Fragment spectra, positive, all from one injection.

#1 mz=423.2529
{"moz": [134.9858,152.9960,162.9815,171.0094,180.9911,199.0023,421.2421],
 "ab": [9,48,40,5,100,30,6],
 "label": ["C3H4O4P+","C3H6O5P+","C4H4O5P+","","C4H6O6P+","",""]}
ID: Ion C20H40O7P+, likely [M+H]+ of C20H39O7P; structure open. This scan alone may not settle the call. tR 9.9 min.
Structure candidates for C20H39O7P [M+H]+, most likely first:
- dibutyl 2-dibutoxyphosphorylbutanedioate, CCCCOC(=O)CC(C(=O)OCCCC)P(=O)(OCCCC)OCCCC (0.26)
- (1,4-dioctoxy-1,4-dioxobutan-2-yl)phosphonic acid, CCCCCCCCOC(=O)CC(C(=O)OCCCCCCCC)P(=O)(O)O (0.10)
- something else (0.64)

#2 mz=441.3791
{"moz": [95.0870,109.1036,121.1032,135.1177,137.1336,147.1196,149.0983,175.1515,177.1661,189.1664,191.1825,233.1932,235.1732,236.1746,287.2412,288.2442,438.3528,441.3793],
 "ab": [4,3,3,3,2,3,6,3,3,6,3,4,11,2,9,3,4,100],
 "label": ["C7H11+","C8H13+","C9H13+","C10H15+","C10H17+","","C10H13O+","","C13H21+","C14H21+","C14H23+","C16H25O+","C15H23O2+","","C20H31O+","","","C30H49O2+ (precursor)"]}
ID: Ion C30H49O2+, likely [M+H]+ of C30H48O2; structure open. Likely class: Prenol lipids. This scan alone may not settle the call. tR 9.0 min.
Structure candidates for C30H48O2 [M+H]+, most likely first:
- 11-oxo-alpha-amyrin, CC1CCC2(C)CCC3(C)C(=CC(=O)C4C5(C)CCC(O)C(C)(C)C5CCC43C)C2C1C (0.24)
- 11-oxo-beta-amyrin, CC1(C)CCC2(C)CCC3(C)C(=CC(=O)C4C5(C)CCC(O)C(C)(C)C5CCC43C)C2C1 (0.17)
- something else (0.59)

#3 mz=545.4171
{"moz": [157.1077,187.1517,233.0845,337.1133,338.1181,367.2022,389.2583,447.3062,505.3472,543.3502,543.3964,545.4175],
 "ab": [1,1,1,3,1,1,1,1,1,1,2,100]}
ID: Tentative composition C32H58NaO5+. This ion alone may not settle the call. tR 8.0 min.

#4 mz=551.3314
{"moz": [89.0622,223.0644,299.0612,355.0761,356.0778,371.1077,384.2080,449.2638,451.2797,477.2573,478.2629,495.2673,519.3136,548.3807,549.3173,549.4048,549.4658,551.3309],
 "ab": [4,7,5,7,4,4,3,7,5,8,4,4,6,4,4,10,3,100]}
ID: Tentative composition C33H44FN2O4+. This scan alone may not settle the call. tR 8.5 min.

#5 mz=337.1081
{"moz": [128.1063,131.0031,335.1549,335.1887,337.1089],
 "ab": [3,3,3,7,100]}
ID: Tentative composition C18H18NaO5+. This scan alone may not settle the call. tR 9.6 min.

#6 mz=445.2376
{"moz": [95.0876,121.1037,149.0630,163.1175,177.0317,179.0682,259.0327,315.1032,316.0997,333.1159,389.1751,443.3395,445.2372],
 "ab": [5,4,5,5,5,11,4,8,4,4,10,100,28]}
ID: Tentative composition C20H39NaO7P+. This scan alone may not settle the call. Some main peaks are unassigned, so the spectrum may be mixed. tR 9.6 min.

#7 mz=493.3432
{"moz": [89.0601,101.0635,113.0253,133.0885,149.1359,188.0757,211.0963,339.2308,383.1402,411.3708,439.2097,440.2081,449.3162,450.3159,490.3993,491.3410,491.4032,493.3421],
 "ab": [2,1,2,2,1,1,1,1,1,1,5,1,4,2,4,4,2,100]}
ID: Tentative composition C29H46N2NaO3+. This ion alone may not settle the call. tR 8.1 min.

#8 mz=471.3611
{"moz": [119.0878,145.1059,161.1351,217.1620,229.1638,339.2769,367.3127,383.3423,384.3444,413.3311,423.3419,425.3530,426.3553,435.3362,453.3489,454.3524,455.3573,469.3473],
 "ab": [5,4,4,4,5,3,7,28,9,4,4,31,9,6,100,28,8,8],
 "label": ["C9H11+","","","","","","C25H39N2+","C26H43N2+ loss of C3H4O3","","","C28H43N2O+ loss of CH4O2","C28H45N2O+ loss of CH2O2","","C29H43N2O+ loss of 2 H2O","C29H45N2O2+ loss of H2O","","",""]}
ID: Tentative composition C29H47N2O3+. This scan alone may not settle the call. tR 7.9 min.

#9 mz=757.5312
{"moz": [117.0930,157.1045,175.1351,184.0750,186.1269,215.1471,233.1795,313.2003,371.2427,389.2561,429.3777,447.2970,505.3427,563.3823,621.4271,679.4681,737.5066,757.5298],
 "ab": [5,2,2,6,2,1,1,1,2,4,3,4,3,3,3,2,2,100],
 "label": ["C6H13O2+","","","","","","","","","","C29H49O2+","","","","","","","C42H75N2NaO6P+ (precursor)"]}
ID: Tentative composition C42H75N2NaO6P+. This ion alone may not settle the call. tR 9.4 min.

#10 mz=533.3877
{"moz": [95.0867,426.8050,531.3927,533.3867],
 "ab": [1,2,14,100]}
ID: Tentative composition C30H54NaO6+. This ion alone may not settle the call. tR 9.5 min.

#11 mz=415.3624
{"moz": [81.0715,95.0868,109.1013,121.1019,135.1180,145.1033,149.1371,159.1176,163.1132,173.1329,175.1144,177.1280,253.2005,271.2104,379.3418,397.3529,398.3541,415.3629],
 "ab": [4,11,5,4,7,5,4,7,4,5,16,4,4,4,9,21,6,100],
 "label": ["C6H9+","C7H11+","C8H13+","C9H13+","C10H15+","C11H13+","","C12H15+","C11H15O+","C13H17+","C12H15O+","C12H17O+","","","C28H43+ loss of 2 H2O","C28H45O+ loss of H2O","","C28H47O2+ (precursor)"]}
ID: Ion C28H47O2+, likely [M+H]+ of C28H46O2; structure open. Likely class: Steroids and steroid derivatives. This scan alone may not settle the call. tR 9.2 min.
Structure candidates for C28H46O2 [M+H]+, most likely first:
- 7-Ketocampesterol, CC(C)C(C)CCC(C)C1CCC2C3C(=O)C=C4CC(O)CCC4(C)C3CCC12C (0.14)
- CCC(CCCC1CCC2C3C(=O)C=C4CC(O)CCC4(C)C3CCC12C)C(C)C (0.08)
- CC(CCCC(C)(C)C)C1CCC2C3C(=O)C=C4CC(O)CCC4(C)C3CCC12C (0.06)
- something else (0.72)

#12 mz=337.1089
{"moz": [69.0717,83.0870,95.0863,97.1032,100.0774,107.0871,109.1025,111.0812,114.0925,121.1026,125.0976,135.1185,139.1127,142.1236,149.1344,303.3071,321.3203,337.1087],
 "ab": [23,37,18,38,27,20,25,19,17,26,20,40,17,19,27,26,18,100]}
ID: Tentative composition C18H18NaO5+. This scan alone may not settle the call. tR 9.2 min.

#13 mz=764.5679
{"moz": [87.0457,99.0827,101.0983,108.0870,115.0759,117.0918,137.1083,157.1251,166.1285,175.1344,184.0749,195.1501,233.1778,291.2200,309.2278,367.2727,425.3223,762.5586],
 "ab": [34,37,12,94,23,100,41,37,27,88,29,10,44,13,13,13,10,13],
 "label": ["C4H7O2+","C6H11O+","C6H13O+","","C6H11O2+","C6H13O2+","","","","C9H19O3+","","","C12H25O4+","","","","C25H46O3P+",""]}
ID: Tentative composition C44H79NO7P+. This scan alone may not settle the call. tR 9.6 min.

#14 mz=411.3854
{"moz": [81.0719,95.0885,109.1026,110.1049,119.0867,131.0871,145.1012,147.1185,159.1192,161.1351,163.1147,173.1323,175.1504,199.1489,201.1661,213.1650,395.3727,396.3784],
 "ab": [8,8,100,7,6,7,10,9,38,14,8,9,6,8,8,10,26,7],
 "label": ["C6H9+","","C8H13+","","C9H11+","C10H11+","C11H13+","C11H15+","C12H15+","C12H17+","","C13H17+","C13H19+","","C15H21+","","",""]}
ID: Ion C26H51O3+, likely [M+H]+ of C26H50O3; structure open. This scan alone may not settle the call. tR 9.3 min.

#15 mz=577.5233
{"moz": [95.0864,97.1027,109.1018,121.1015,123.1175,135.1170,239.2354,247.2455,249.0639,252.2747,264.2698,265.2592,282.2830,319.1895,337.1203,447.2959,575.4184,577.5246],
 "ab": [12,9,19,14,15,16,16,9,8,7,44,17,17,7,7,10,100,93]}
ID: Tentative composition C37H69O4+. This scan alone may not settle the call. tR 10.0 min.

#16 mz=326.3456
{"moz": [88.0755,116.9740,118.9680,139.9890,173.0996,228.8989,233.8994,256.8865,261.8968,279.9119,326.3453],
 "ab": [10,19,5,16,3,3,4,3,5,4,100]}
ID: Tentative composition C21H44NO+. This scan alone may not settle the call. tR 9.5 min.

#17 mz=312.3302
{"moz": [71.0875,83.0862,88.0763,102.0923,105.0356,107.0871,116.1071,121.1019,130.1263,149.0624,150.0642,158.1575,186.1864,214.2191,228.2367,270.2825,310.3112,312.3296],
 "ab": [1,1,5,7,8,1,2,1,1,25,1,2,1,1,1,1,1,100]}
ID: Ion C20H42NO+, likely [M+H]+ of C20H41NO; structure open. tR 9.2 min.

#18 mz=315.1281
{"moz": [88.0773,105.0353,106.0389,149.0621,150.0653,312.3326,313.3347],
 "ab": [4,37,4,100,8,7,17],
 "label": ["","C7H5O+","","C9H9O2+","","",""]}
ID: [M+H]+ of C18H18O5; probably Diethylene glycol dibenzoate, O=C(OCCOCCOC(=O)c1ccccc1)c1ccccc1 or a near isomer. tR 8.9 min.
Structure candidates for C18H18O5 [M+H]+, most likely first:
- Diethylene glycol dibenzoate, O=C(OCCOCCOC(=O)c1ccccc1)c1ccccc1 (0.44)
- something else (0.56)

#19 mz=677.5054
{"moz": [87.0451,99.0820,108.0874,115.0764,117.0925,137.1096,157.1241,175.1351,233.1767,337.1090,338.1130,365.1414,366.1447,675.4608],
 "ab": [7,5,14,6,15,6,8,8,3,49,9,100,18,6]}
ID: Tentative composition C37H70N2NaO7+. This scan alone may not settle the call. tR 9.0 min.

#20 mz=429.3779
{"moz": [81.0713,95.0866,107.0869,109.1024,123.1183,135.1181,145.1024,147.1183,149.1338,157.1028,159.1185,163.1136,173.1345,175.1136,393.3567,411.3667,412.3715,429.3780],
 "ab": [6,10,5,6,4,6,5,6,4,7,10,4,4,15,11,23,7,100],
 "label": ["C6H9+","C7H11+","C8H11+","C8H13+","C9H15+","C10H15+","C11H13+","C11H15+","C11H17+","C12H13+","C12H15+","C11H15O+","C13H17+","C12H15O+","C29H45+ loss of 2 H2O","C29H47O+ loss of H2O","","C29H49O2+ (precursor)"]}
ID: [M+H]+ of C29H48O2; a weak lead is CCC(CCC(C)C1CCC2C3C(=O)C=C4CC(O)CCC4(C)C3CCC12C)C(C)C or something close to it. Likely class: Steroids and steroid derivatives. tR 9.4 min.
Structure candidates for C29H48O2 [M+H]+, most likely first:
- CCC(CCC(C)C1CCC2C3C(=O)C=C4CC(O)CCC4(C)C3CCC12C)C(C)C (0.35)
- CCC(CCC(C)C1CCC2C3C(C=O)=C4CC(O)CCC4(C)C3CCC12C)C(C)C (0.07)
- Stigmastane-3,6-dione, CCC(CCC(C)C1CCC2C3CC(=O)C4CC(=O)CCC4(C)C3CCC12C)C(C)C (0.05)
- something else (0.53)

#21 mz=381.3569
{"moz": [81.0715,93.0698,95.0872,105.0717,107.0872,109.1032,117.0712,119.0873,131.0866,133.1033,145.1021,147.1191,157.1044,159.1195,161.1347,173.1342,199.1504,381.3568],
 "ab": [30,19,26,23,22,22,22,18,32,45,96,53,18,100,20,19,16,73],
 "label": ["C6H9+","C7H9+","C7H11+","C8H9+","C8H11+","C8H13+","C9H9+","C9H11+","C10H11+","C10H13+","C11H13+","C11H15+","","C12H15+","C12H17+","C13H17+","C15H19+","C28H45+ (precursor)"]}
ID: Ion C28H45+, likely [M+H-2H2O]+ of C28H48O2; structure open. tR 9.0 min.

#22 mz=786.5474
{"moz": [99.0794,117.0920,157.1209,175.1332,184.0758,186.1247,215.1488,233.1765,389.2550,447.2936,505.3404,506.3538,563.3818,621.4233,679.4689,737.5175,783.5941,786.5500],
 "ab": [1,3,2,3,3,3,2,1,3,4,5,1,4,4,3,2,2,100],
 "label": ["C6H11O+","C6H13O2+","","C9H19O3+","","C11H17NNa+","","C12H25O4+","","","","","","C34H63NaO6P+","","","","C44H78NNaO7P+ (precursor)"]}
ID: Tentative composition C44H78NNaO7P+. This ion alone may not settle the call. tR 9.6 min.

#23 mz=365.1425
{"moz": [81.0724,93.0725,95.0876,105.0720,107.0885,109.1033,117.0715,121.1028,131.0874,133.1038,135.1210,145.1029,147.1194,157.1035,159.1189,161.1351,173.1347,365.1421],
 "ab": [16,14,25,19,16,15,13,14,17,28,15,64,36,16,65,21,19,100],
 "label": ["","","C7H11+","C8H9+","","C8H13+","C9H9+","C9H13+","C10H11+","","","C11H13+","C11H15+","C12H13+","C12H15+","","","C22H21O5+ (precursor)"]}
ID: Tentative composition C22H21O5+. tR 8.8 min.

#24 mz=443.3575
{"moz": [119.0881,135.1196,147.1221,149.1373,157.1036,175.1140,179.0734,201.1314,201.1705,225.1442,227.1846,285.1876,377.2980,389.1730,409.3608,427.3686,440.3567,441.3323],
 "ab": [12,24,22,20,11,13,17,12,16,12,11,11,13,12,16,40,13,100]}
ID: Tentative composition C29H47O3+. This scan alone may not settle the call. tR 8.1 min.

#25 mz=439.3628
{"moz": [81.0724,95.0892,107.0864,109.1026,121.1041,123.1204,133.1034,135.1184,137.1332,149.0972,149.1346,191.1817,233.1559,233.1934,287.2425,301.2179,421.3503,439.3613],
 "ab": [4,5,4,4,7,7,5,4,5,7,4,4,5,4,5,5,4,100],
 "label": ["","","C8H11+","C8H13+","","","C10H13+","C10H15+","C10H17+","C10H13O+","C11H17+","C14H23+","C15H21O2+","C16H25O+","","C20H29O2+","C30H45O+ loss of H2O","C30H47O2+ (precursor)"]}
ID: Tentative composition C30H47O2+. This scan alone may not settle the call. tR 9.1 min.

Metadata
Source: Homo sapiens
Acquired on: maXis
Preparation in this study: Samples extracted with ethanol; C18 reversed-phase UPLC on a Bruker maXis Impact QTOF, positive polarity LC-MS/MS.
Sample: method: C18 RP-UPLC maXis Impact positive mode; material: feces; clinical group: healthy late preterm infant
